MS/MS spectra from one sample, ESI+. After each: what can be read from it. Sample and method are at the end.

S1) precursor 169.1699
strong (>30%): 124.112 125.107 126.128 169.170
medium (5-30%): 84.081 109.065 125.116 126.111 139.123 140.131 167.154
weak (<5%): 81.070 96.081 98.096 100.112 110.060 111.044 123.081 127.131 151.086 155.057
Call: Likely formula C10H20N2 ([M+H]+, ion C10H21N2+). Elutes at 12.1 min.
Peak assignments: m/z 81.070 C6H9+ loss of C4H12N2 | m/z 84.081 C5H10N+ loss of C5H11N | m/z 96.081 C6H10N+ loss of C4H11N | m/z 124.112 C8H14N+ loss of C2H7N | m/z 125.107 C7H13N2+ loss of C3H8 | m/z 126.128 C8H16N+ loss of C2H5N | m/z 139.123 C8H15N2+ loss of C2H6 | m/z 169.170 C10H21N2+ precursor

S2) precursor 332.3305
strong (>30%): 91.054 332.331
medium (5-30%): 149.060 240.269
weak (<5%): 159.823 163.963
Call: Tentatively Benzyl-dimethyl-tetradecylammonium, CCCCCCCCCCCCCC[N+](C)(C)Cc1ccccc1 or a related isomer (C23H42N, [M]+). Elutes at 12.5 min.
Peak assignments: m/z 91.054 C7H7+ | m/z 240.269 C16H34N+ loss of C7H8 | m/z 332.331 C23H42N+ precursor
Ranked candidates: Benzyl-dimethyl-tetradecylammonium, CCCCCCCCCCCCCC[N+](C)(C)Cc1ccccc1 as [M]+: 0.60 | Piptamine(antibiotic), CCCCCCCCCCCCCCCN(C)Cc1ccccc1 as [M+H]+: 0.04 | N-benzylhexadecan-1-amine, CCCCCCCCCCCCCCCCNCc1ccccc1 as [M+H]+: 0.04 | not listed: 0.32

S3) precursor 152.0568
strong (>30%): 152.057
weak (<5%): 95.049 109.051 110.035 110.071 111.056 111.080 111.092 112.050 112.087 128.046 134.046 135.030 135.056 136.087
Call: Ion formula C5H6N5O+; adduct and structure open. Elutes at 0.5 min.

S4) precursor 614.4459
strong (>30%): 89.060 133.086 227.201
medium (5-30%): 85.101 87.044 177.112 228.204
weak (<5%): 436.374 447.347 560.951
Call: Tentatively CCCCCCCCCCCC(=O)OCCOCCOCCOCCOCCOCCOCCOCCOCCO or a related isomer (C30H60O11, [M+NH4]+). Likely class: Fatty Acyls. Elutes at 0.6 min.
Peak assignments: m/z 85.101 C6H13+ | m/z 87.044 C4H7O2+ | m/z 89.060 C4H9O2+ | m/z 133.086 C6H13O3+ | m/z 177.112 C8H17O4+ | m/z 227.201 C14H27O2+
Ranked candidates for C30H60O11 [M+NH4]+: CCCCCCCCCCCC(=O)OCCOCCOCCOCCOCCOCCOCCOCCOCCO: 0.60 | not listed: 0.40

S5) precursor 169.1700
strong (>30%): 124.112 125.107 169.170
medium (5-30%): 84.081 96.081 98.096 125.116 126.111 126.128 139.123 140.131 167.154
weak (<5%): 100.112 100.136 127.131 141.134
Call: Likely formula C10H20N2 ([M+H]+, ion C10H21N2+). Elutes at 8.5 min.
Peak assignments: m/z 84.081 C5H10N+ loss of C5H11N | m/z 96.081 C6H10N+ loss of C4H11N | m/z 98.096 C6H12N+ loss of C4H9N | m/z 124.112 C8H14N+ loss of C2H7N | m/z 125.107 C7H13N2+ loss of C3H8 | m/z 126.128 C8H16N+ loss of C2H5N | m/z 139.123 C8H15N2+ loss of C2H6 | m/z 169.170 C10H21N2+ precursor

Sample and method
Mass spectrometer: Q Exactive
Run details: method: HILIC positive DDA Q Exactive; run type: blank
Project: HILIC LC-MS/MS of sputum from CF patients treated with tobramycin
